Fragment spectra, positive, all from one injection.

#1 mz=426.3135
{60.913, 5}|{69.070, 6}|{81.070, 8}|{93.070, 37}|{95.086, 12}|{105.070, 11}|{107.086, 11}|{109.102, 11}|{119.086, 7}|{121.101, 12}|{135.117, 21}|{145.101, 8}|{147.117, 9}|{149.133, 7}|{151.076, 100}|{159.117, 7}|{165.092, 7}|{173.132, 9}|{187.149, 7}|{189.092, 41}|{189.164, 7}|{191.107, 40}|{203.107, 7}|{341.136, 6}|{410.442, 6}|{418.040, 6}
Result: Ranked ion formulas (unconfirmed): C24H45NO3P+ 0.19. Small ions: 173.132 C13H17+, 159.117 C12H15+, 147.117 C11H15+, 145.101 C11H13+, 135.117 C10H15+, 121.101 C9H13+, 119.086 C9H11+, 109.102 C8H13+, 107.086 C8H11+, 105.070 C8H9+, 95.086 C7H11+, 93.070 C7H9+, 81.070 C6H9+, 69.070 C5H9+. Observed at 458 s.

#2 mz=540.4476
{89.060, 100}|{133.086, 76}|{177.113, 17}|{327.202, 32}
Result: Tentatively CCCCCCCCCCCCCCOCCOCCOCCOCCOCCOCCOCCO or a related isomer (C28H58O8, [M+NH4]+). Class: Organooxygen compounds. Observed at 458 s.
Peak assignments: 327.202 = C14H31O8+
Possible structures for C28H58O8 [M+NH4]+ (probability): 0.61 CCCCCCCCCCCCCCOCCOCCOCCOCCOCCOCCOCCO; 0.39 not listed

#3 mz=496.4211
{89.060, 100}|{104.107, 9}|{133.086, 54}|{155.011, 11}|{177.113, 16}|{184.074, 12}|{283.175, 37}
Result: Ion C26H58NO7+, likely [M+NH4]+ of C26H54O7; structure open. Class: Organooxygen compounds. Observed at 460 s.
Peak assignments: 283.175 = C12H27O7+
Possible structures for C26H54O7 [M+NH4]+ (probability): 0.30 3,6,9,12,15,18-Hexaoxadotriacontan-1-ol, CCCCCCCCCCCCCCOCCOCCOCCOCCOCCOCCO; 0.07 CCCCCCCCCCCCC(C)OCCOCCOCCOCCOCCOCCO (in silico); 0.63 not listed

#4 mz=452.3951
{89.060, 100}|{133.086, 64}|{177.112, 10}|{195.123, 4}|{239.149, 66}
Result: Likely CCCCCCCCCCCCCCOCCOCCOCCOCCOCCO or a close isomer (C24H50O6, [M+NH4]+). Class: Organooxygen compounds. Observed at 461 s.
Peak assignments: 195.123 = C8H19O5+; 239.149 = C10H23O6+
Possible structures for C24H50O6 [M+NH4]+ (probability): 0.74 CCCCCCCCCCCCCCOCCOCCOCCOCCOCCO; 0.26 not listed

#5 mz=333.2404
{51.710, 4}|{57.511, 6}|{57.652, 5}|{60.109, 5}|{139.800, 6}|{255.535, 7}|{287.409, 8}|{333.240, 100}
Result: Composition C19H34NaO3+; not identified further. This ion alone may not settle the call. Observed at 462 s.

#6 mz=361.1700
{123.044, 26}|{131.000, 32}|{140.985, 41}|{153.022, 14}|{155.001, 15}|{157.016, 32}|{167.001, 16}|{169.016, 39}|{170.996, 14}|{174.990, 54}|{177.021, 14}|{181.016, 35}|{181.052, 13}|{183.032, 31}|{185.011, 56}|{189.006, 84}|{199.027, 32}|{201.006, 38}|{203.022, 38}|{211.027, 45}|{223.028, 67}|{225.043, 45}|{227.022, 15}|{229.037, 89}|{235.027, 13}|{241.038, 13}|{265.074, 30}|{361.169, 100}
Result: Likely nickel adduct ion: NiC17H35O2S+. Observed at 462 s.

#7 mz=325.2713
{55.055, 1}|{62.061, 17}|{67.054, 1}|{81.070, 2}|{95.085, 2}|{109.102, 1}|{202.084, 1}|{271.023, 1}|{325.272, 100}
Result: Small ions: 109.102 C8H13+, 95.085 C7H11+, 81.070 C6H9+, 67.054 C5H7+, 62.061 C2H8NO+. Observed at 464 s.

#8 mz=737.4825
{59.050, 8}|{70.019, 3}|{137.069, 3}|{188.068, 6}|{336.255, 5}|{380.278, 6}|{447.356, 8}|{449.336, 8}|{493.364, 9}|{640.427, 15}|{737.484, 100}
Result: Ion C40H66N4NaO7+, likely [M+Na]+ of C40H66N4O7; structure open. This ion alone may not settle the call. Observed at 465 s.
Peak assignments: 59.050 = C3H7O+; 137.069 = C5H10N2NaO+; 188.068 = C9H11NNaO2+; 336.255 = C20H34NO3+; 380.278 = C20H39NNaO4+; 737.484 = C40H66N4NaO7+ (precursor)

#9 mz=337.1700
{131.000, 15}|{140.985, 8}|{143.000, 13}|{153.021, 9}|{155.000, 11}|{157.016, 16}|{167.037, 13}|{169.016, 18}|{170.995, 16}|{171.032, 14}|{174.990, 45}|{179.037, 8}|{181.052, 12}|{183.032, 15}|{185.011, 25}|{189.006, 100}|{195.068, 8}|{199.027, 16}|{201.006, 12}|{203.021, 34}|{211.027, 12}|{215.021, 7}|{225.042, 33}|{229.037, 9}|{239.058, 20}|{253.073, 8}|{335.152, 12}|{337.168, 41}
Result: Likely nickel adduct ion: NiC15H35O2S+. Observed at 465 s.

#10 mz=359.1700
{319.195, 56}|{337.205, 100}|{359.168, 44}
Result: Likely iron adduct ion: FeC17H35O2S+. A better scan would help confirm this. Observed at 466 s.

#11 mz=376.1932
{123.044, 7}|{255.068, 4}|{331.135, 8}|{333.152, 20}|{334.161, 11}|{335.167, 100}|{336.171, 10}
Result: Ranked ion formulas (unconfirmed): C21H30NO3S+ 0.12. Small ions: 123.044 C7H7O2+. Observed at 466 s.

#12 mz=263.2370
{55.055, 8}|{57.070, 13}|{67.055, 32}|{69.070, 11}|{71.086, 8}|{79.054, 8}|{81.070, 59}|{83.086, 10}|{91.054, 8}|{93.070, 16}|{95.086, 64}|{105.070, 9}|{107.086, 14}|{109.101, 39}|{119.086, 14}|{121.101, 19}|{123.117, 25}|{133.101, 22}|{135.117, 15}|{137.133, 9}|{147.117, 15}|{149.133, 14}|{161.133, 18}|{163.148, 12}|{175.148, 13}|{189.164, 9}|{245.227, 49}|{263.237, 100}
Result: Composition C18H31O+; not identified further. Observed at 468 s.
Peak assignments: 55.055 = C4H7+; 57.070 = C4H9+; 67.055 = C5H7+; 69.070 = C5H9+; 71.086 = C5H11+; 79.054 = C6H7+; 81.070 = C6H9+; 83.086 = C6H11+; 91.054 = C7H7+; 93.070 = C7H9+; 95.086 = C7H11+; 105.070 = C8H9+; 107.086 = C8H11+; 109.101 = C8H13+; 119.086 = C9H11+; 121.101 = C9H13+; 123.117 = C9H15+; 133.101 = C10H13+; 135.117 = C10H15+; 137.133 = C10H17+; 147.117 = C11H15+; 149.133 = C11H17+; 161.133 = C12H17+; 163.148 = C12H19+; 175.148 = C13H19+ loss of C5H12O; 189.164 = C14H21+ loss of C4H10O; 245.227 = C18H29+ loss of H2O; 263.237 = C18H31O+ (precursor)

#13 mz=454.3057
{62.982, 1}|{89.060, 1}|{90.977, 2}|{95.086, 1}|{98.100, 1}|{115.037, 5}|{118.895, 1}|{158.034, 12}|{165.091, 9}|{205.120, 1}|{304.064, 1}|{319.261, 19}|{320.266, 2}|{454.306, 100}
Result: Small ions: 95.086 C7H11+, 89.060 C4H9O2+. Observed at 469 s.

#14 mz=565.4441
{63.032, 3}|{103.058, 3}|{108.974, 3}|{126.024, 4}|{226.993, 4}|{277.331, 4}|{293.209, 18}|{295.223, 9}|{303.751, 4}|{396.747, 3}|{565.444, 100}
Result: Tentative composition C32H62NaO6+. A better scan would help confirm this. Observed at 469 s.

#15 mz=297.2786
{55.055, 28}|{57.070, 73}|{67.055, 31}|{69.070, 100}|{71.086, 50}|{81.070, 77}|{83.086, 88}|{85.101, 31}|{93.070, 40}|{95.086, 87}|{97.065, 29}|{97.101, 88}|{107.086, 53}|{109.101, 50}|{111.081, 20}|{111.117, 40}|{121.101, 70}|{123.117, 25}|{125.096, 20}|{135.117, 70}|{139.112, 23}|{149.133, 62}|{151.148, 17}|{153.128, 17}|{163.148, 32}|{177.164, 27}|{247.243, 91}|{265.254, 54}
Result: A weak lead: FA 18:1 methyl ester, C19H36O2, [M+H]+. Observed at 470 s.
Peak assignments: 55.055 = C4H7+; 57.070 = C4H9+; 67.055 = C5H7+; 69.070 = C5H9+; 71.086 = C5H11+; 81.070 = C6H9+; 83.086 = C6H11+; 85.101 = C6H13+; 93.070 = C7H9+; 95.086 = C7H11+; 97.065 = C6H9O+; 97.101 = C7H13+; 107.086 = C8H11+; 109.101 = C8H13+; 111.081 = C7H11O+; 111.117 = C8H15+; 121.101 = C9H13+; 123.117 = C9H15+; 125.096 = C8H13O+; 135.117 = C10H15+; 139.112 = C9H15O+; 149.133 = C11H17+; 151.148 = C11H19+; 153.128 = C10H17O+; 163.148 = C12H19+; 247.243 = C18H31+ loss of CH6O2; 265.254 = C18H33O+ loss of CH4O

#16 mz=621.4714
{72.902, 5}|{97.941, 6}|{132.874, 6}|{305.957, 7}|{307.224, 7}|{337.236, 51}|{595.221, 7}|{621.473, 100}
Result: Tentative composition C35H66NaO7+. Observed at 471 s.
Peak assignments: 307.224 = C17H32NaO3+; 337.236 = C18H34NaO4+; 621.473 = C35H66NaO7+ (precursor)

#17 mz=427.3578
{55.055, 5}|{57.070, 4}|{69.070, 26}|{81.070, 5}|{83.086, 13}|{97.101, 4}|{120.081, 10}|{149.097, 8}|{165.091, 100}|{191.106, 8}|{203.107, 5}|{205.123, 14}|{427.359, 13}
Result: Ranked ion formulas (unconfirmed): C29H47O2+ 0.83. If C29H47O2+: main product ions: 205.123 C13H17O2+, 203.107 C13H15O2+, 191.106 C12H15O2+, 165.091 C10H13O2+, 149.097 C10H13O+, 97.101 C7H13+, 83.086 C6H11+, 81.070 C6H9+, 69.070 C5H9+, 57.070 C4H9+, 55.055 C4H7+. Observed at 475 s.

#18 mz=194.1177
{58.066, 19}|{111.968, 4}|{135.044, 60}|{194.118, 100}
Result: [M]+ of C11H16NO2; best candidate, uncertain: (4-carboxyphenyl)methyl-trimethylazanium, C[N+](C)(C)Cc1ccc(C(=O)O)cc1. Observed at 478 s.
Peak assignments: 58.066 = C3H8N+; 135.044 = C8H7O2+ loss of C3H9N; 194.118 = C11H16NO2+ (precursor)
Possible structures for C11H16NO2 [M]+ (probability): 0.58 (4-carboxyphenyl)methyl-trimethylazanium, C[N+](C)(C)Cc1ccc(C(=O)O)cc1; 0.06 (3-carboxyphenyl)methyl-trimethylazanium, C[N+](C)(C)Cc1cccc(C(=O)O)c1; 0.36 not listed

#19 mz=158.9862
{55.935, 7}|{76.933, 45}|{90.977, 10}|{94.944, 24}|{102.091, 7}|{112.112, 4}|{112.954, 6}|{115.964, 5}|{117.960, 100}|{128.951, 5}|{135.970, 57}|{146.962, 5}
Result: Reads as inorganic or metal-containing ion. Observed at 478 s.

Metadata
Organism: Mus musculus
MS platform: Q Exactive
Extract: methanol-water (1:1)
Method: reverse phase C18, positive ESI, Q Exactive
Title: ABX 3D Mouse Plates 1-16
Repository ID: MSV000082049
